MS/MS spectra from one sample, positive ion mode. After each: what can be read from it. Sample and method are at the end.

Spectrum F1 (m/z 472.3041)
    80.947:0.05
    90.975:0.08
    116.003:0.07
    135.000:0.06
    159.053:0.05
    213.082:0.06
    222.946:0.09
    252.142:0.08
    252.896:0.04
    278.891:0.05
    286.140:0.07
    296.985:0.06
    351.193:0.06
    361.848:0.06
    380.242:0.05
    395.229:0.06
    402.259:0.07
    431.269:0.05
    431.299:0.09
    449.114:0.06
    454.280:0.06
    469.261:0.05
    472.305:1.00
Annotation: Best ion formula, uncertain: C26H43NNaO5+. A better scan would help confirm this. RT 5.1 min.

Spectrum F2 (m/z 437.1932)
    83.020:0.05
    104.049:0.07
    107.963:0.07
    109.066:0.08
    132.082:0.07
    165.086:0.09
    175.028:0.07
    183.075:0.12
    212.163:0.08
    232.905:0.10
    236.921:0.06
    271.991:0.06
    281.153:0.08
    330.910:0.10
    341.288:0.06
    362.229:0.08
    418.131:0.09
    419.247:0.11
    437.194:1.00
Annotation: Best ion formula, uncertain: C24H30NaO6+. A better scan would help confirm this. RT 5.5 min.

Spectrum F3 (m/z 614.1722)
    88.047:0.04
    170.047:0.04
    214.906:0.03
    244.086:0.05
    256.927:0.05
    274.896:0.04
    300.868:0.04
    360.078:0.06
    362.868:0.04
    365.850:0.04
    432.211:0.05
    437.187:0.07
    441.804:0.04
    447.162:0.04
    485.132:0.04
    499.151:0.04
    541.116:0.04 "C28H21ClF3N2O4+"
    555.169:0.26
    556.160:0.03
    557.165:1.00
    558.162:0.42
    559.161:0.07 "C29H27ClF3N2O4+"
    572.157:0.11 "C29H26ClF3N3O4+"
    573.151:0.09 "C28H25ClF3N4O4+"
    596.218:0.04
    598.186:0.04
    611.643:0.04
    614.178:0.13 "precursor"
Annotation: Best ion formula, uncertain: C30H28ClF3N5O4+. A better scan would help confirm this. Estimated probability 0.63. RT 5.5 min.
Chance of each structure for C30H27ClF3N5O4 [M+H]+: COC(=O)Nc1ccc2c(c1)NC(=O)CCCCC(c1ccc(-c3c(C(F)F)ccc(Cl)c3F)c[n+]1[O-])c1nc-2c(C)[nH]1: 21%; other: 79%

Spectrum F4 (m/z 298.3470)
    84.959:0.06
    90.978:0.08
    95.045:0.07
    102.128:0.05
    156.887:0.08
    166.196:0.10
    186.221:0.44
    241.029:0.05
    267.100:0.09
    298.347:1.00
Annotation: Ion formula C20H44N+; adduct and structure open. RT 5.8 min.

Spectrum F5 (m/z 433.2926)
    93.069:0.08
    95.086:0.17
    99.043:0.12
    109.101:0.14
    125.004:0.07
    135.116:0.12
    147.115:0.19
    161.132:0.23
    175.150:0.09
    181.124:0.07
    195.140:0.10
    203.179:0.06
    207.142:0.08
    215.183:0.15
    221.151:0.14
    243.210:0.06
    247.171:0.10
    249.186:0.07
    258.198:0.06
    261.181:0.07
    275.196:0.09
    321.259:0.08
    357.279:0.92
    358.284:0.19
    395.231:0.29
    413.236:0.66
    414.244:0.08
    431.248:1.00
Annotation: Ion formula C24H42NaO5+; adduct and structure open. This ion alone may not settle the call. RT 6.0 min.

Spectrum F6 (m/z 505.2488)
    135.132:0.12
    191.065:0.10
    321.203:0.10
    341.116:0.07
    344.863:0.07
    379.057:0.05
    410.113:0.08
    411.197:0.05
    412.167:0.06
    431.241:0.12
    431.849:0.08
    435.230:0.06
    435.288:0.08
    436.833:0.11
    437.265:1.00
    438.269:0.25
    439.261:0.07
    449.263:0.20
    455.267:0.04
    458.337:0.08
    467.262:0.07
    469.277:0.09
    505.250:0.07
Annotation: Best ion formula, uncertain: C25H37N4O5S+. A better scan would help confirm this. Some main peaks are unassigned, so the spectrum may be mixed. RT 6.0 min.

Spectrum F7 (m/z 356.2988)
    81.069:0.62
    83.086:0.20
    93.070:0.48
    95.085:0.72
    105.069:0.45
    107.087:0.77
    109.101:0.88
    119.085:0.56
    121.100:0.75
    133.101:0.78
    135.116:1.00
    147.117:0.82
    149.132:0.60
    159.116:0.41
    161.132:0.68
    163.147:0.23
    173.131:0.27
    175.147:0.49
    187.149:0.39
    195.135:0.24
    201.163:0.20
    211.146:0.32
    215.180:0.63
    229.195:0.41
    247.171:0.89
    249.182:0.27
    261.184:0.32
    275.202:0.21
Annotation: Low-mass fragments fit 149.132 C11H17+, 147.117 C11H15+, 135.116 C10H15+, 133.101 C10H13+, 119.085 C9H11+, 109.101 C8H13+, 107.087 C8H11+, 95.085 C7H11+, 93.070 C7H9+, 83.086 C6H11+. No confident formula. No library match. RT 6.0 min.

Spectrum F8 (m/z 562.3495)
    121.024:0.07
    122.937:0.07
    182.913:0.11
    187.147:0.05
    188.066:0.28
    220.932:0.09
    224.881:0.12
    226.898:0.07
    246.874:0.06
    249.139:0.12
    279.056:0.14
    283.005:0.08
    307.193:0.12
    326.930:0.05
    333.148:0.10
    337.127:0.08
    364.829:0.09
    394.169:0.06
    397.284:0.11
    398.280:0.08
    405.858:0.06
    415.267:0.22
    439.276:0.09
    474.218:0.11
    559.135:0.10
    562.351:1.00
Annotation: Ion formula C33H49NNaO5+; adduct and structure open. A better scan would help confirm this. RT 6.2 min.

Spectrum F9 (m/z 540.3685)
    95.086:0.10 "C7H11+"
    107.085:0.21 "C8H11+"
    120.080:0.57 "C8H10N+"
    121.099:0.08
    149.133:0.18 "C11H17+"
    166.086:1.00 "C9H12NO2+"
    194.930:0.08
    202.116:0.07
    203.146:0.09
    213.167:0.13
    215.180:0.16 "C16H23+"
    224.764:0.10
    228.099:0.10
    230.154:0.08 "C15H20NO+"
    231.174:0.08 "C16H23O+"
    235.125:0.08
    282.280:0.10 "C18H36NO+"
    302.164:0.08
    310.930:0.09
    321.257:0.20 "C24H33+"
    339.266:0.25 "C24H35O+"
    339.312:0.08
    356.223:0.16 "C22H30NO3+"
    396.255:0.09 "C25H34NO3+"
    438.285:0.08
    504.348:0.33 "C33H46NO3+"
    506.353:0.08
    522.362:0.08
Annotation: [M+H]+ of C33H49NO5; probably Phe-DCA, CC(CCC(=O)NC(Cc1ccccc1)C(=O)O)C1CCC2C3CCC4CC(O)CCC4(C)C3CC(O)C12C or a near isomer. Estimated probability 0.83. RT 6.2 min.
Chance of each structure for C33H49NO5 [M+H]+: Phe-DCA, CC(CCC(=O)NC(Cc1ccccc1)C(=O)O)C1CCC2C3CCC4CC(O)CCC4(C)C3CC(O)C12C: 18%; Phenylalanine conjugated chenodeoxycholic acid, CC(CCC(=O)NC(Cc1ccccc1)C(=O)O)C1CCC2C3C(O)CC4CC(O)CCC4(C)C3CCC12C: 16%; other: 66%

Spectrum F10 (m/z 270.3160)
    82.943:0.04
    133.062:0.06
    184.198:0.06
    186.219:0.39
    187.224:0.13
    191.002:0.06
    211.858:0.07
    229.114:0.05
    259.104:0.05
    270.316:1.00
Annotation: Best ion formula, uncertain: C18H40N+. RT 6.3 min.

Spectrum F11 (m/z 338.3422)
    81.070:0.46 "C6H9+"
    83.085:1.00 "C6H11+"
    85.099:0.26
    86.060:0.23 "C4H8NO+"
    93.068:0.56
    95.085:0.59 "C7H11+"
    97.064:0.41 "C6H9O+"
    97.101:0.69 "C7H13+"
    100.074:0.31
    105.069:0.14 "C8H9+"
    107.085:0.57 "C8H11+"
    109.101:0.28 "C8H13+"
    110.093:0.14
    111.079:0.46
    114.091:0.49 "C6H12NO+"
    121.100:0.54 "C9H13+"
    122.105:0.16
    123.116:0.22 "C9H15+"
    125.095:0.14 "C8H13O+"
    128.106:0.29 "C7H14NO+"
    135.116:0.69 "C10H15+"
    139.113:0.23
    149.133:0.28 "C11H17+"
    163.146:0.41
    296.335:0.21
    303.308:0.20
    321.319:0.17
    338.344:0.47 "precursor"
Annotation: Likely formula C22H43NO ([M+H]+, ion C22H44NO+). Estimated probability 0.94. RT 6.4 min.

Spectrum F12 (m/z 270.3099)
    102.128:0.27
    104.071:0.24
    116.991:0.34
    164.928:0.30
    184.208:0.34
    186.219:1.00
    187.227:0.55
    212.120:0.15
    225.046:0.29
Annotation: No confident formula. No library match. RT 6.4 min.

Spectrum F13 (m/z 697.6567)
    90.978:0.12 "C3NaO2+"
    128.951:0.07
    184.068:0.06
    184.893:0.12
    200.951:0.13
    218.922:0.07
    227.953:0.05
    232.912:0.08
    264.924:0.08
    272.977:0.07
    302.896:0.06
    320.866:0.07
    326.316:0.07
    360.321:1.00 "C22H43NNaO+"
    361.155:0.06
    361.325:0.17
    405.164:0.07
    422.882:0.06
    428.159:0.06
    437.046:0.06
    448.878:0.08
    467.127:0.05
    539.149:0.06
    619.371:0.07
    630.173:0.07
    635.173:0.06
    694.934:0.07
    695.400:0.07
Annotation: Ion formula C44H86N2NaO2+; adduct and structure open. A better scan would help confirm this. Estimated probability 0.96. RT 6.4 min.

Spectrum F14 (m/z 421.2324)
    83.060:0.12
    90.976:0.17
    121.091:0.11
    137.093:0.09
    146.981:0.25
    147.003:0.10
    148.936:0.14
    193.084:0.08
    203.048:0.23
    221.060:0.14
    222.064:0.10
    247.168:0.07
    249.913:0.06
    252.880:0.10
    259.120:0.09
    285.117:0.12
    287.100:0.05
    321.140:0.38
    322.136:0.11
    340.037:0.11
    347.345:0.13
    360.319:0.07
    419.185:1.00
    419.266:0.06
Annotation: Best ion formula, uncertain: C18H39NaO7P+. Some main peaks are unassigned, so the spectrum may be mixed. RT 6.5 min.

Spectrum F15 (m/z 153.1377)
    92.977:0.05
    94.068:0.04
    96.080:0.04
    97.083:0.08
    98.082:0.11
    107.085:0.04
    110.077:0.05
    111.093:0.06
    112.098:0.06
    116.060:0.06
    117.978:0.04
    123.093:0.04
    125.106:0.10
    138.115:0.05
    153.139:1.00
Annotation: Ion formula C9H17N2+; adduct and structure open. RT 6.5 min.

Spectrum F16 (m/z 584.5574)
    83.087:0.09 "C6H11+"
    95.085:0.22 "C7H11+"
    103.039:0.11 "C4H7O3+"
    109.100:0.15 "C8H13+"
    111.120:0.16
    128.142:0.11 "C8H18N+"
    184.887:0.19
    242.945:0.13
    249.914:0.13
    256.255:0.10
    266.154:0.08
    268.297:0.10
    280.298:0.26 "C19H38N+"
    281.306:0.12
    298.311:0.42 "C19H40NO+"
    299.314:0.18
    331.219:0.11
    342.325:0.10
    354.929:0.09
    380.832:0.09
    411.985:0.12
    548.539:0.19 "C36H70NO2+"
    549.591:0.11
    566.549:1.00 "C36H72NO3+"
    567.545:0.13
    567.591:0.15
    568.557:0.17
    584.556:0.16 "precursor"
Annotation: Best ion formula, uncertain: C36H74NO4+. Estimated probability 0.78. RT 6.5 min.

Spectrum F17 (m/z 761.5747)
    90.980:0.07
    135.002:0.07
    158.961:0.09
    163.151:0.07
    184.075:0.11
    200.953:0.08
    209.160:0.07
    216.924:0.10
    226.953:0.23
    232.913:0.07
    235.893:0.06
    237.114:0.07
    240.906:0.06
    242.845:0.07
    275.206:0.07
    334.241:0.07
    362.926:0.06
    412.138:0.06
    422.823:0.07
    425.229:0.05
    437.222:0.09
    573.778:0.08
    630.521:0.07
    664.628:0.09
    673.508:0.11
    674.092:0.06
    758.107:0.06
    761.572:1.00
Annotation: Best ion formula, uncertain: C41H82N2O8P+. A better scan would help confirm this. RT 6.6 min.

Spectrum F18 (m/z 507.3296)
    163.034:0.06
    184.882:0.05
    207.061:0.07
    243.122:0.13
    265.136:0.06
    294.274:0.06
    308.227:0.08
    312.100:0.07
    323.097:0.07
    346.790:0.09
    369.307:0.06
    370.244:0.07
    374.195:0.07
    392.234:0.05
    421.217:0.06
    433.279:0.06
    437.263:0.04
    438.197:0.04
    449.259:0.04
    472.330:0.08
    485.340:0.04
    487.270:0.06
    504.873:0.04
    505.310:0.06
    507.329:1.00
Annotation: Best ion formula, uncertain: C29H47O7+. A better scan would help confirm this. RT 6.6 min.

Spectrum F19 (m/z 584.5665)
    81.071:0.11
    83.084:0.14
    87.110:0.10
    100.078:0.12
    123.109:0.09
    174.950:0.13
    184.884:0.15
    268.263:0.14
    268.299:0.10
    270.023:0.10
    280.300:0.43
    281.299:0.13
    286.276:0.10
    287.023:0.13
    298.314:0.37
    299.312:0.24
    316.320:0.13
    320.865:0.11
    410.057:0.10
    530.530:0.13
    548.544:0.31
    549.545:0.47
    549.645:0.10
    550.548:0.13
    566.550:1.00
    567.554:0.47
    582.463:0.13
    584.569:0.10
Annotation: Mass differences fit 2 H2O to 548.544. Low-mass fragments fit 83.084 C6H11+, 81.071 C6H9+. No confident formula. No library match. RT 6.6 min.

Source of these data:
Species: Bacteroides ovatus
Mass spectrometer: maXis
Preparation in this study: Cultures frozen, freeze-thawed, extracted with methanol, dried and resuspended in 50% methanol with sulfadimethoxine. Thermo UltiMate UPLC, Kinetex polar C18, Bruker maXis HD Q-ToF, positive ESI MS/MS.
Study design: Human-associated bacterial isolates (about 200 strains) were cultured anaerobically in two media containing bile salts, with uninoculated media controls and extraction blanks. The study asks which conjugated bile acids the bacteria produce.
Material: bacterial culture
Time: 72 h anaerobic incubation
Medium: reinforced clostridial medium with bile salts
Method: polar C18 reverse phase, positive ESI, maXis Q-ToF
Extract: methanol
Strain: Bacteroides ovatus 3_8_47FAA
Data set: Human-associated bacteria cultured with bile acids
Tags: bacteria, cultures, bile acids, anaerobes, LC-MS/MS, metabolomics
